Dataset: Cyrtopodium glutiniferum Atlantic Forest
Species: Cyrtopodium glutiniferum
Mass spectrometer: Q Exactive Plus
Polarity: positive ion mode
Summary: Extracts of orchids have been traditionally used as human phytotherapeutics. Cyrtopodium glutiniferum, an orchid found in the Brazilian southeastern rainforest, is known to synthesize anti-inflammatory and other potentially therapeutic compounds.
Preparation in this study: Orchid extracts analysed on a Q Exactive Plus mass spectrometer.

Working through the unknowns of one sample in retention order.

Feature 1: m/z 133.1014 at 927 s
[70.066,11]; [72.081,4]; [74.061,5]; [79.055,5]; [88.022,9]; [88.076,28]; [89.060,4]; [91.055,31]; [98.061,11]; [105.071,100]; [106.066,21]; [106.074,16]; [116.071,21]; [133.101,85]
Neutral losses: C2H4 to 105.071, C3H6 to 91.055. Fragments with one fitting formula: 105.071 C8H9+, 91.055 C7H7+. Often a marker: 91.055 (benzyl or tropylium); isomers are possible.

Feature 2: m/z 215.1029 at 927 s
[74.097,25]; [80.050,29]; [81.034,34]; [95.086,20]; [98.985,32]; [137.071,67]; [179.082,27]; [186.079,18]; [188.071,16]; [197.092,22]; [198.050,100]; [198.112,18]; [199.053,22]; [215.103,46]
Neutral losses: H2O to 197.092, 2 H2O to 179.082. Main product ions: 197.092 C9H13N2O3+, 179.082 C9H11N2O2+, 137.071 C7H9N2O+, 81.034 C5H5O+, 80.050 C5H6N+, 74.097 C4H12N+. C9H15N2O4+; most likely C9H14N2O4 as [M+H]+. No structure assigned. Class: Diazines. (p = 0.95).
Ranked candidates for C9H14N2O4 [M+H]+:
0.07 1-(5-methylpyrazin-2-yl)butane-1,2,3,4-tetrol, Cc1cnc(C(O)C(O)C(O)CO)cn1
0.07 1-(6-methylpyrazin-2-yl)butane-1,2,3,4-tetrol, Cc1cncc(C(O)C(O)C(O)CO)n1
0.86 other

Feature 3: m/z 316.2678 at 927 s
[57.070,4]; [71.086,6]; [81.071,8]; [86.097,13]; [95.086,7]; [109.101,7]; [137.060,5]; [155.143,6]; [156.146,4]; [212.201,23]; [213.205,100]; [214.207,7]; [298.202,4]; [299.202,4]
Fragments with one fitting formula: 95.086 C7H11+, 86.097 C5H12N+, 81.071 C6H9+.

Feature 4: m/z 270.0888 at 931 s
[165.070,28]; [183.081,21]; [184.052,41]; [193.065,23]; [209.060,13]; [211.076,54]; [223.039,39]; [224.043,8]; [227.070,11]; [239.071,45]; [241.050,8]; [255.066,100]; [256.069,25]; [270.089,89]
Reads as calcium adduct ion (CaC10H18N2O4+). (p = 0.77)

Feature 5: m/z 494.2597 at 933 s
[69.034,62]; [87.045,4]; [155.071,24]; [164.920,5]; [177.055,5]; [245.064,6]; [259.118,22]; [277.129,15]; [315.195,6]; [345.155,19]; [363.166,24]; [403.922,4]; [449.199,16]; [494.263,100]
C22H40NO11+; most likely C22H36O11 as [M+NH4]+. No structure assigned. (p = 0.89).
Ranked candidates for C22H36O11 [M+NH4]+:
0.22 CCOC(=O)CC(C)OC(=O)CC(C)OC(=O)CC(C)OC(=O)CC(C)OC(=O)CC(C)O (in silico)
0.78 other

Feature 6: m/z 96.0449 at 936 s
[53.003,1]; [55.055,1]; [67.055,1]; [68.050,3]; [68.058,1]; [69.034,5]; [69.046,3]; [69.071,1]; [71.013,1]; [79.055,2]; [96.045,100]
Neutral losses: HCN to 69.034, CO to 68.050. Assigned ions: 69.034 C4H5O+, 68.050 C4H6N+. Ion formula probably C5H6NO+. (p = 0.57)

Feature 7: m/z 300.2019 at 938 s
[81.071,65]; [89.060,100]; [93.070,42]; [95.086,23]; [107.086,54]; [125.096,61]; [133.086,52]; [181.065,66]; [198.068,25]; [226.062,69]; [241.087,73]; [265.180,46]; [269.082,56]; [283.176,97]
Neutral losses: NH3 to 283.176. Main product ions: 283.176 C12H27O7+, 125.096 C8H13O+, 89.060 C4H9O2+, 81.071 C6H9+. Ion formula probably C12H30NO7+. (p = 0.69).
Ranked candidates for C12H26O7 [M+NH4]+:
0.25 Hexaethylene glycol, OCCOCCOCCOCCOCCOCCO
0.75 other

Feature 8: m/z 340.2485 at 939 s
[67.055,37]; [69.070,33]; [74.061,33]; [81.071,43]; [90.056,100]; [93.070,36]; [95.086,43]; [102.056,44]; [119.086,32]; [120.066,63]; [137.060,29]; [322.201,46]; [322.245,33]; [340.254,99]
Fragments with one fitting formula: 120.066 C4H10NO3+, 102.056 C4H8NO2+, 90.056 C3H8NO2+.

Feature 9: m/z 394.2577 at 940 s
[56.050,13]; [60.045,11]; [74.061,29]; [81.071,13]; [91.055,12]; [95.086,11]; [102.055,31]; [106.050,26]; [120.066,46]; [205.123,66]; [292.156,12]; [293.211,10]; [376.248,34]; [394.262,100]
Neutral losses: H2O to 376.248. Assigned ions: 205.123 C13H17O2+, 120.066 C4H10NO3+. Ion formula probably C22H36NO5+. (p = 0.77)

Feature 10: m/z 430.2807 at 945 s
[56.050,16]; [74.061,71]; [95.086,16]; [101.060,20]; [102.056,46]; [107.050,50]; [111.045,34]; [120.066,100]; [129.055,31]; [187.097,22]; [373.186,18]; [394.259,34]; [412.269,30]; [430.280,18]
Fragments: 129.055 C6H9O3+, 120.066 C4H10NO3+, 111.045 C6H7O2+, 107.050 C7H7O+, 102.056 C4H8NO2+, 74.061 C3H8NO+. C22H40NO7+; most likely C22H39NO7 as [M+H]+. No structure assigned. (p = 0.83)

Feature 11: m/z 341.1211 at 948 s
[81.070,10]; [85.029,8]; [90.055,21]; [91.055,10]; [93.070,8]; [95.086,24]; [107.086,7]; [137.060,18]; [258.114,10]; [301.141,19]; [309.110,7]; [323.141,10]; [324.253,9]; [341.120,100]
Ion formula probably C14H22NaO8+. This ion alone may not settle the call. (p = 0.70)

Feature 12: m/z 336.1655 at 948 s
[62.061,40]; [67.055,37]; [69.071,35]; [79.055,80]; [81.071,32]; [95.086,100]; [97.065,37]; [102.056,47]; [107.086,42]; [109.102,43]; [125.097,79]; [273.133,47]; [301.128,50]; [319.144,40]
Fragments: 125.097 C8H13O+, 109.102 C8H13+, 107.086 C8H11+, 97.065 C6H9O+, 95.086 C7H11+, 79.055 C6H7+. Ion formula probably C14H26NO8+. (p = 0.71)

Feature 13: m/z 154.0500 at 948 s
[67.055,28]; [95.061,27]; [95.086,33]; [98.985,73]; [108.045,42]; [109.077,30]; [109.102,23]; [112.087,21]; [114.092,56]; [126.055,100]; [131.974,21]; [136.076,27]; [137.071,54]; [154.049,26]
Neutral losses: CO to 126.055, CH2O2 to 108.045. Fragments: 126.055 C6H8NO2+, 108.045 C6H6NO+. C7H8NO3+; most likely C7H7NO3 as [M+H]+. No structure assigned. Much of the strong signal is not assigned to this ion.

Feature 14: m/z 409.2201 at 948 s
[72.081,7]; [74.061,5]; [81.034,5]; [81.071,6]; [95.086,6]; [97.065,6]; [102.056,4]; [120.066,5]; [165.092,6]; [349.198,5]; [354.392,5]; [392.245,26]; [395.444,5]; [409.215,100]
Fragments with one fitting formula: 97.065 C6H9O+, 81.071 C6H9+, 72.081 C4H10N+.

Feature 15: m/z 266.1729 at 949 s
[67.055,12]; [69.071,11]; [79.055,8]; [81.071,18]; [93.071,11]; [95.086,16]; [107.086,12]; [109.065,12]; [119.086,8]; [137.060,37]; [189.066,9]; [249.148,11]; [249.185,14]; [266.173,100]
Ion formula probably C13H25NNaO3+. This ion alone may not settle the call. (p = 0.76)

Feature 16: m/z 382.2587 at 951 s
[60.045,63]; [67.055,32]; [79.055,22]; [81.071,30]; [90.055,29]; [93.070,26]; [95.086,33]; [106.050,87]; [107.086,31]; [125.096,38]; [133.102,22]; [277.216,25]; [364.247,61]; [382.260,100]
Fragments: 125.096 C8H13O+, 107.086 C8H11+, 106.050 C3H8NO3+, 95.086 C7H11+, 67.055 C5H7+, 60.045 C2H6NO+. C21H36NO5+; most likely C21H35NO5 as [M+H]+. No structure assigned. (p = 0.81)

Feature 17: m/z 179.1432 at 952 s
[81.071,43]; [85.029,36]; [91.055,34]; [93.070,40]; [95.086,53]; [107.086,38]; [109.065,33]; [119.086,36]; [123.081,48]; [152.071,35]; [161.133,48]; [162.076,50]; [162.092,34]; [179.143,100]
Neutral losses: H2O to 161.133, C4H8 to 123.081. Fragments: 161.133 C12H17+, 123.081 C8H11O+, 107.086 C8H11+, 95.086 C7H11+, 93.070 C7H9+, 81.071 C6H9+. C12H19O+; most likely C12H18O as [M+H]+. No structure assigned. (p = 0.84)

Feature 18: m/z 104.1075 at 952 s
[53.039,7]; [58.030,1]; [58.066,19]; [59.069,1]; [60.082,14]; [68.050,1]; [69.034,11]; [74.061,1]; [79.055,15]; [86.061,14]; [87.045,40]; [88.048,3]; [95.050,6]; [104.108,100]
Neutral losses: C2H6O to 58.066. Peaks explained: 60.082 C3H10N+, 58.066 C3H8N+, 53.039 C4H5+. Ion formula C5H14NO+; adduct and structure open.

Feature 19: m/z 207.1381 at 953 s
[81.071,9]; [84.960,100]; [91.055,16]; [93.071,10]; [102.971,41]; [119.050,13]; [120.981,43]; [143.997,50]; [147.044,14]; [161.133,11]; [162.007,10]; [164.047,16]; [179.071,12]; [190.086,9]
Neutral losses: CH2O2 to 161.133. Fragment formulas: 161.133 C12H17+, 119.050 C8H7O+, 93.071 C7H9+, 91.055 C7H7+. Ion formula C13H19O2+; adduct and structure open. Much of the strong signal is not assigned to this ion.

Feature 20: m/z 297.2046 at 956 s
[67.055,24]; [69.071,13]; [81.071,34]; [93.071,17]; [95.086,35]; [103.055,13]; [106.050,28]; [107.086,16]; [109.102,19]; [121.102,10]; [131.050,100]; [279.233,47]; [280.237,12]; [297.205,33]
Assigned ions: 95.086 C7H11+, 81.071 C6H9+. C15H30NaO4+; most likely C15H30O4 as [M+Na]+. No structure assigned. (p = 0.85)

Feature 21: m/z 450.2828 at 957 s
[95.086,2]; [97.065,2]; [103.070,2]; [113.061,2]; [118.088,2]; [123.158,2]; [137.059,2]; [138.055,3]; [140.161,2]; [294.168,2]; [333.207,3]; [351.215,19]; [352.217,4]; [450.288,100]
Fragments with one fitting formula: 138.055 C7H8NO2+, 97.065 C6H9O+, 95.086 C7H11+.

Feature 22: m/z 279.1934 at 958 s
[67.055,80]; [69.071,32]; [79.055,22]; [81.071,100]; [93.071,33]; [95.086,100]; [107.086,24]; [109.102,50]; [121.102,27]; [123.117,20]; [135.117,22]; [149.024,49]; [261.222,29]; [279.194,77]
Assigned ions: 109.102 C8H13+, 95.086 C7H11+, 81.071 C6H9+, 67.055 C5H7+. Ion formula probably C15H28NaO3+. (p = 0.71)

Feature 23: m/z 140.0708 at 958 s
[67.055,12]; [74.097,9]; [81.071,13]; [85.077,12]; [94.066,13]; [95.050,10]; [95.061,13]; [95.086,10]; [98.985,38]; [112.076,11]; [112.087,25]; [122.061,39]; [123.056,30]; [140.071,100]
Neutral losses: H2O to 122.061, CO to 112.076, CH3NO to 95.050, CH2O2 to 94.066. Fragment formulas: 122.061 C7H8NO+, 94.066 C6H8N+, 81.071 C6H9+, 67.055 C5H7+. Ion formula C7H10NO2+; adduct and structure open.

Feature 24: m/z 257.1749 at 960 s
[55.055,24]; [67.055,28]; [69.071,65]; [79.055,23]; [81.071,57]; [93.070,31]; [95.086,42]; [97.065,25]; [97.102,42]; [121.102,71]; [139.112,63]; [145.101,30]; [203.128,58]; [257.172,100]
Fragments with one fitting formula: 139.112 C9H15O+, 121.102 C9H13+, 81.071 C6H9+.

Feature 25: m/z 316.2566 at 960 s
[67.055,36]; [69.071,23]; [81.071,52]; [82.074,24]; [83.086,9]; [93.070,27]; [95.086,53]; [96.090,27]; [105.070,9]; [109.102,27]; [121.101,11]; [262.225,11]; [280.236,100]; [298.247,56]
Neutral losses: H2O to 298.247, 2 H2O to 280.236, 3 H2O to 262.225. Fragments with one fitting formula: 109.102 C8H13+, 95.086 C7H11+, 81.071 C6H9+.

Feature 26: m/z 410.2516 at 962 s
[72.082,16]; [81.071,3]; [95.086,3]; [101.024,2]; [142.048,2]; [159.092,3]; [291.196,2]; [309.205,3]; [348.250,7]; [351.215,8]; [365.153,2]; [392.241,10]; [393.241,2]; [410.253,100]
Neutral losses: H2O to 392.241. Ion formula probably C20H37NNaO6+. A better scan would help confirm this. (p = 0.71)

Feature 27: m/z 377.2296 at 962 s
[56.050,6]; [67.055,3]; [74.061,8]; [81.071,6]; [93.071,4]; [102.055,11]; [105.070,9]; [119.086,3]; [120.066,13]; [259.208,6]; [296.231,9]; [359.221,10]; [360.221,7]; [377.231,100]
Neutral losses: H2O to 359.221. Fragments with one fitting formula: 120.066 C4H10NO3+, 105.070 C8H9+, 102.055 C4H8NO2+.

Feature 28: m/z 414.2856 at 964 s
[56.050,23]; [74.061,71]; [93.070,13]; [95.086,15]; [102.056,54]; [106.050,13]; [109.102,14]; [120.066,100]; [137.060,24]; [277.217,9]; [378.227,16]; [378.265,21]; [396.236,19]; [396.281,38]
Neutral losses: 2 H2O to 378.265. Fragments: 120.066 C4H10NO3+, 102.056 C4H8NO2+, 74.061 C3H8NO+. C22H40NO6+; most likely C22H39NO6 as [M+H]+. No structure assigned. (p = 0.85)

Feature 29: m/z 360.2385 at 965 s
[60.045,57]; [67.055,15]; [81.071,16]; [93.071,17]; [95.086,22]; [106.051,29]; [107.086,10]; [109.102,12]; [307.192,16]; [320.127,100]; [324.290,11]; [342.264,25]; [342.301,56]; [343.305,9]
Fragments: 106.051 C3H8NO3+, 60.045 C2H6NO+. C18H34NO6+; most likely C18H33NO6 as [M+H]+. No structure assigned.
